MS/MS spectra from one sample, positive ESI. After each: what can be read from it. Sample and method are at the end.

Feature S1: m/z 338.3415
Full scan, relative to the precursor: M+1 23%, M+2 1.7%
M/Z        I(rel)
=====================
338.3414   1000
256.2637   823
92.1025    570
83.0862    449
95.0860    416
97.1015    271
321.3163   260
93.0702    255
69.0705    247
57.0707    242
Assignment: Likely formula C22H43NO ([M+H]+, ion C22H44NO+). Estimated probability 0.71. Retention 4.1 min. Collision energy 30.
Peak assignments: m/z 338.3414 C22H44NO+ precursor; m/z 321.3163 C22H41O+ (loss of NH3); m/z 256.2637 C16H34NO+ (loss of C6H10); m/z 97.1015 C7H13+; m/z 95.0860 C7H11+; m/z 93.0702 C7H9+; m/z 83.0862 C6H11+; m/z 69.0705 C5H9+; m/z 57.0707 C4H9+
Structure candidates for C22H43NO [M+H]+, most likely first: 0.11 N-cyclohexylhexadecanamide, CCCCCCCCCCCCCCCC(=O)NC1CCCCC1; 0.89 not listed

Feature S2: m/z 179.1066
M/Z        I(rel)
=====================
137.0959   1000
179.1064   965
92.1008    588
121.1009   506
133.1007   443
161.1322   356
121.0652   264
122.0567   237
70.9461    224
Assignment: Likely formula C11H14O2 ([M+H]+, ion C11H15O2+). This scan alone may not settle the call. Estimated probability 0.81. The spectrum may be mixed. Retention 3.8 min. Collision energy 30.
Peak assignments: m/z 179.1064 C11H15O2+ precursor; m/z 137.0959 C9H13O+ (loss of C2H2O); m/z 133.1007 C10H13+ (loss of CH2O2); m/z 121.1009 C9H13+ (loss of C2H2O2); m/z 121.0652 C8H9O+ (loss of C3H6O)
Structure candidates for C11H14O2 [M+H]+, most likely first: 0.10 2,6-dimethyl-6-(2-oxopropyl)cyclohexa-2,4-dien-1-one, CC(=O)CC1(C)C=CC=C(C)C1=O; 0.04 pyrethrolone, C=CC=CCC1=C(C)C(O)CC1=O; 0.04 5-ethyl-2-methylidenebicyclo[3.2.1]octane-6,8-dione, C=C1CCC2(CC)C(=O)CC1C2=O; 0.82 not listed

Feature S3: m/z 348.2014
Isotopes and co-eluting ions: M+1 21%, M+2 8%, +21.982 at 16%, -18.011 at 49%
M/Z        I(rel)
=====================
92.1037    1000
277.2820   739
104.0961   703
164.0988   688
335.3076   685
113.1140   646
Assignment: Tentative composition C16H30NO7+. This scan alone may not settle the call. Some main peaks are unassigned, so the spectrum may be mixed. Retention 3.8 min. Collision energy 30.

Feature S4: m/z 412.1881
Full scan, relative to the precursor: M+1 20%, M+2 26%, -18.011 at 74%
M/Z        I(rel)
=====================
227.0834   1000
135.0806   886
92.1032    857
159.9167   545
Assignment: Likely CC(C)(c1ccc(OCC(O)CO)cc1)c1ccc(OCC(O)CCl)cc1 or a close isomer (C21H27ClO5, [M+NH4]+). Class: Benzene and substituted derivatives. This scan alone may not settle the call. Estimated probability 0.84. Retention 4.0 min. Collision energy 30.
Peak assignments: m/z 227.0834 C12H16ClO2+; m/z 135.0806 C9H11O+
Structure candidates for C21H27ClO5 [M+NH4]+, most likely first: 0.39 CC(C)(c1ccc(OCC(O)CO)cc1)c1ccc(OCC(O)CCl)cc1; 0.03 CC(C)(c1ccc(OCC(O)CO)cc1)c1ccc(OCC(Cl)CO)cc1; 0.58 not listed

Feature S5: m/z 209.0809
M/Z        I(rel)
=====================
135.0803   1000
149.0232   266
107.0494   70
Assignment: Likely formula C11H12O4 ([M+H]+, ion C11H13O4+). Estimated probability 0.79. The spectrum may be mixed. Retention 3.9 min. Collision energy 30.
Peak assignments: m/z 149.0232 C8H5O3+ (loss of C3H8O); m/z 135.0803 C9H11O+ (loss of C2H2O3); m/z 107.0494 C7H7O+

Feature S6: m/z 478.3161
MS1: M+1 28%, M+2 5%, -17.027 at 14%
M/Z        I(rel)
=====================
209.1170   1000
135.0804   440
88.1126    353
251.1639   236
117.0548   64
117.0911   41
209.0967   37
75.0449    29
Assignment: Tentative composition C27H44NO6+. Class: Benzene and substituted derivatives. Estimated probability 0.81. Retention 3.8 min. Collision energy 30.
Peak assignments: m/z 251.1639 C15H23O3+; m/z 209.1170 C12H17O3+; m/z 135.0804 C9H11O+; m/z 117.0911 C6H13O2+; m/z 117.0548 C5H9O3+

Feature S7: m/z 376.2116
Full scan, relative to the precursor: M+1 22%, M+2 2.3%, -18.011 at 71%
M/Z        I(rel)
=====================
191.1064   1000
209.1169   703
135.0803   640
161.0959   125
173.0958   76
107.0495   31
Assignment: [M+NH4]+ of C21H26O5, probably Bisphenol A (2,3-dihydroxypropyl) glycidyl ether, CC(C)(c1ccc(OCC(O)CO)cc1)c1ccc(OCC2CO2)cc1. Class: Benzene and substituted derivatives. Estimated probability 0.88. Retention 3.9 min. Collision energy 30.
Peak assignments: m/z 209.1169 C12H17O3+ (*C(C)(C)c1ccc(OCC(O)CO)cc1); m/z 191.1064 C12H15O2+ (*C(C)(C)c1ccc(OCC2CO2)cc1); m/z 173.0958 C12H13O+; m/z 161.0959 C11H13O+; m/z 135.0803 C9H11O+
Structure candidates for C21H26O5 [M+NH4]+, most likely first: 0.88 Bisphenol A (2,3-dihydroxypropyl) glycidyl ether, CC(C)(c1ccc(OCC(O)CO)cc1)c1ccc(OCC2CO2)cc1; 0.12 not listed

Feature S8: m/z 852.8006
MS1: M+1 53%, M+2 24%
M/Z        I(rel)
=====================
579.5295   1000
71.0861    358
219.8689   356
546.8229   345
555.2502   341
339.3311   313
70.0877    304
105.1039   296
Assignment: Tentative composition C53H106NO6+. Some main peaks are unassigned, so the spectrum may be mixed. Retention 3.7 min. Collision energy 30.

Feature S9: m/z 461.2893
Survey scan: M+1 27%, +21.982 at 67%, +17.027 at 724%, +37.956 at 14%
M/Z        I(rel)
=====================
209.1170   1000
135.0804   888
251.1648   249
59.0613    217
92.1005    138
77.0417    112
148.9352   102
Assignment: Tentatively CC(C)OCC(O)COc1ccc(C(C)(C)c2ccc(OCC(O)COC(C)C)cc2)cc1 (C27H40O6, [M+H]+). Class: Benzene and substituted derivatives. Estimated probability 0.60. Retention 4.0 min. Collision energy 30.
Peak assignments: m/z 251.1648 C15H23O3+; m/z 209.1170 C12H17O3+; m/z 135.0804 C9H11O+
Structure candidates for C27H40O6 [M+H]+, most likely first: 0.60 CC(C)OCC(O)COc1ccc(C(C)(C)c2ccc(OCC(O)COC(C)C)cc2)cc1; 0.40 not listed

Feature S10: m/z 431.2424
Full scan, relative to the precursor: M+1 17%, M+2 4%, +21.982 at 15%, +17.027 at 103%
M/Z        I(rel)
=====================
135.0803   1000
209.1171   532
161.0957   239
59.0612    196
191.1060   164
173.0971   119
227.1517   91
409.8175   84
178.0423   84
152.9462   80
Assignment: Tentative composition C25H35O6+. Another ion of the same compound would help confirm this. Estimated probability 0.85. Retention 4.0 min. Collision energy 30.
Peak assignments: m/z 209.1171 C12H17O3+; m/z 173.0971 C12H13O+; m/z 161.0957 C11H13O+; m/z 135.0803 C9H11O+

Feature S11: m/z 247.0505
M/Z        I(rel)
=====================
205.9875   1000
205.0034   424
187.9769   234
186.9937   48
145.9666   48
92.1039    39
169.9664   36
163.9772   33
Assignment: Reads as inorganic or metal-containing ion. Estimated probability 0.80. Retention 4.0 min. Collision energy 30.

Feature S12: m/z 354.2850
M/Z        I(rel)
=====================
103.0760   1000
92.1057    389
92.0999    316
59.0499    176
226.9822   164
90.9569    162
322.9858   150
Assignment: Ion formula C17H40NO6+; adduct and structure open. This scan alone may not settle the call. Some main peaks are unassigned, so the spectrum may be mixed. Retention 3.8 min. Collision energy 30.

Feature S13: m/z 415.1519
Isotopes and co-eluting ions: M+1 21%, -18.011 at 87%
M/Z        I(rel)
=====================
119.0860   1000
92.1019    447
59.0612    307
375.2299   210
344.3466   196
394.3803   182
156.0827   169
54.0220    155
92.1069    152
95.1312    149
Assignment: Ion formula C21H28KO6+; adduct and structure open. Another ion of the same compound would help confirm this. Some main peaks are unassigned, so the spectrum may be mixed. Retention 3.8 min. Collision energy 30.

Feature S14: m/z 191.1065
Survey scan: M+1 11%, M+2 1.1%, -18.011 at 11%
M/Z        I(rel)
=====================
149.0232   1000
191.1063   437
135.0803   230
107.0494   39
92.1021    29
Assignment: Ion formula C12H15O2+; adduct and structure open. Another ion of the same compound would help confirm this. Some main peaks are unassigned, so the spectrum may be mixed. Retention 3.8 min. Collision energy 30.

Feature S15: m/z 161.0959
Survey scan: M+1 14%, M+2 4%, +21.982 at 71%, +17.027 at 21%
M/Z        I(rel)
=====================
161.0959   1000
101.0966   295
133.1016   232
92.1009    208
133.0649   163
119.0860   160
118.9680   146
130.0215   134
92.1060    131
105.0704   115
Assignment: Ion formula C11H13O+; adduct and structure open. Retention 3.9 min. Collision energy 30.

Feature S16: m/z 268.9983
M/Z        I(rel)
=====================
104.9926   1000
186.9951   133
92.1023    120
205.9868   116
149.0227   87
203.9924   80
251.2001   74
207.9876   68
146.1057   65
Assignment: Likely salt cluster ion: C6H9O6Na4+. Estimated probability 0.97. The spectrum may be mixed. Retention 3.8 min. Collision energy 30.

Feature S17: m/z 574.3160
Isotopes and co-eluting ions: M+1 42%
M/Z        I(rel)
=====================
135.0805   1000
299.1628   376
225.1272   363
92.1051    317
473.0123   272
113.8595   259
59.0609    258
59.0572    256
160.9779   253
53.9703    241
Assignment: Ion formula C35H44NO6+; adduct and structure open. This scan alone may not settle the call. Some main peaks are unassigned, so the spectrum may be mixed. Retention 4.0 min. Collision energy 30.

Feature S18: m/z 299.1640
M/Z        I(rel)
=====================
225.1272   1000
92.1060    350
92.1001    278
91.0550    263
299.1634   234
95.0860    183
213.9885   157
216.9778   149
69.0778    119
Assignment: Tentative composition C19H23O3+. Estimated probability 0.73. The spectrum may be mixed. Retention 4.0 min. Collision energy 30.
Peak assignments: m/z 299.1634 C19H23O3+ precursor; m/z 225.1272 C16H17O+ (loss of C3H6O2); m/z 95.0860 C7H11+; m/z 91.0550 C7H7+

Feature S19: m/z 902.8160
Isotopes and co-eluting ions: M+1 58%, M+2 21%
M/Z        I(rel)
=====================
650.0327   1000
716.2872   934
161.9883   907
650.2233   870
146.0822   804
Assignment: Ion formula C57H108NO6+; adduct and structure open. Some main peaks are unassigned, so the spectrum may be mixed. Retention 3.7 min. Collision energy 30.

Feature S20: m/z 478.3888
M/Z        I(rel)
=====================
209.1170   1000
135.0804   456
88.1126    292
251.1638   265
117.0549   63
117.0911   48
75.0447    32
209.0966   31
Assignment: Tentative composition C29H52NO4+. Estimated probability 0.62. The spectrum may be mixed. Retention 4.0 min. Collision energy 30.
Peak assignments: m/z 209.1170 C12H17O3+; m/z 135.0804 C9H11O+; m/z 117.0911 C6H13O2+; m/z 117.0549 C5H9O3+; m/z 88.1126 C5H14N+

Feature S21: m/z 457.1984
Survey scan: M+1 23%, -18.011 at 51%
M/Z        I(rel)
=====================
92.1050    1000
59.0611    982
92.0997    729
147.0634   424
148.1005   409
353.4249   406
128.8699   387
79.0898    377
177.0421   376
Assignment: Ion formula C24H34KO6+; adduct and structure open. Another ion of the same compound would help confirm this. Some main peaks are unassigned, so the spectrum may be mixed. Retention 3.8 min. Collision energy 30.

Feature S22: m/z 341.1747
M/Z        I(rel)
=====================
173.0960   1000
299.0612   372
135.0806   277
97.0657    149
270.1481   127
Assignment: [M+H]+ of C21H24O4, probably Bisphenol A diglycidyl ether, CC(C)(c1ccc(OCC2CO2)cc1)c1ccc(OCC2CO2)cc1. Estimated probability 0.82. The spectrum may be mixed. Retention 3.8 min. Collision energy 30.
Peak assignments: m/z 173.0960 C12H13O+; m/z 135.0806 C9H11O+; m/z 97.0657 C6H9O+
Structure candidates, most likely first: 0.82 Bisphenol A diglycidyl ether, CC(C)(c1ccc(OCC2CO2)cc1)c1ccc(OCC2CO2)cc1 as [M+H]+; 0.03 Bisphenol A (2,3-dihydroxypropyl) glycidyl ether, CC(C)(c1ccc(OCC(O)CO)cc1)c1ccc(OCC2CO2)cc1 as [M+H-H2O]+; 0.15 not listed

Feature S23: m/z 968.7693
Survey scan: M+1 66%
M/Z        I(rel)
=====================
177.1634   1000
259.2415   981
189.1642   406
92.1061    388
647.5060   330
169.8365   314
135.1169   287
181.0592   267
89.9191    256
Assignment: Tentative composition C63H102NO6+. This scan alone may not settle the call. Estimated probability 0.87. Retention 3.7 min. Collision energy 30.
Peak assignments: m/z 647.5060 C43H67O4+; m/z 189.1642 C14H21+; m/z 177.1634 C13H21+; m/z 135.1169 C10H15+

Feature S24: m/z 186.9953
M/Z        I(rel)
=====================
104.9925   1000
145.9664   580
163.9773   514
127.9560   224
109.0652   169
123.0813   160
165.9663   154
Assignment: Unknown. The spectrum may be mixed. Retention 3.9 min. Collision energy 30.

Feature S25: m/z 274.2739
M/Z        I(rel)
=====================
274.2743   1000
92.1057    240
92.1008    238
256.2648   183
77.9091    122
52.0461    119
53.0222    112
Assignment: Tentative composition C16H36NO2+. The spectrum may be mixed. Retention 3.8 min. Collision energy 30.

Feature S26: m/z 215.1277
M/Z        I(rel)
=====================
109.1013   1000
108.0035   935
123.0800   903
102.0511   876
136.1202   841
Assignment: Tentative composition C11H19O4+. Some main peaks are unassigned, so the spectrum may be mixed. The spectrum may be mixed. Retention 4.0 min. Collision energy 30.

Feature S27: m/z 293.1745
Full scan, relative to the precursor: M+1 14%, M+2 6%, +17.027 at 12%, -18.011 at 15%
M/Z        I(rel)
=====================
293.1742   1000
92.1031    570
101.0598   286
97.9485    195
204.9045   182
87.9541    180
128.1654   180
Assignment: Tentative composition C17H25O4+. This scan alone may not settle the call. Some main peaks are unassigned, so the spectrum may be mixed. Retention 4.0 min. Collision energy 30.

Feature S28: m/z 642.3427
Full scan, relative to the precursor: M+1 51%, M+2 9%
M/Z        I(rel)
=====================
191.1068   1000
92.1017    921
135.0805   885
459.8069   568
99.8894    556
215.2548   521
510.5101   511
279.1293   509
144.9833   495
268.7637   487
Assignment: Tentative composition C39H48NO7+. Some main peaks are unassigned, so the spectrum may be mixed. Retention 3.9 min. Collision energy 30.

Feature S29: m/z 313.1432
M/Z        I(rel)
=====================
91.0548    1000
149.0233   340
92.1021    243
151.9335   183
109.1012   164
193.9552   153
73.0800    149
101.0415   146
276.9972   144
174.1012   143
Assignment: Likely Benzyl butyl phthalate, CCCCOC(=O)c1ccccc1C(=O)OCc1ccccc1 or a close isomer (C19H20O4, [M+H]+). Class: Benzene and substituted derivatives. Estimated probability 0.81. The spectrum may be mixed. Retention 4.0 min. Collision energy 30.
Peak assignments: m/z 149.0233 C8H5O3+; m/z 109.1012 C8H13+; m/z 91.0548 C7H7+
Structure candidates for C19H20O4 [M+H]+, most likely first: 0.47 Benzyl butyl phthalate, CCCCOC(=O)c1ccccc1C(=O)OCc1ccccc1; 0.53 not listed

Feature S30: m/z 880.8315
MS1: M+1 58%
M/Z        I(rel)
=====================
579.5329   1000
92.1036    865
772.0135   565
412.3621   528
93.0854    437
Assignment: Tentative composition C55H110NO6+. Some main peaks are unassigned, so the spectrum may be mixed. Retention 3.8 min. Collision energy 30.

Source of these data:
Organism or sample type: Homo sapiens
Mass spectrometer: Thermo Q Exactive Orbitrap
Extract: MeOH:MeCN:H2O (5:3:2)
Method: lipidomics, positive mode
Material: cultured CD34+-derived reticulocytes
Project: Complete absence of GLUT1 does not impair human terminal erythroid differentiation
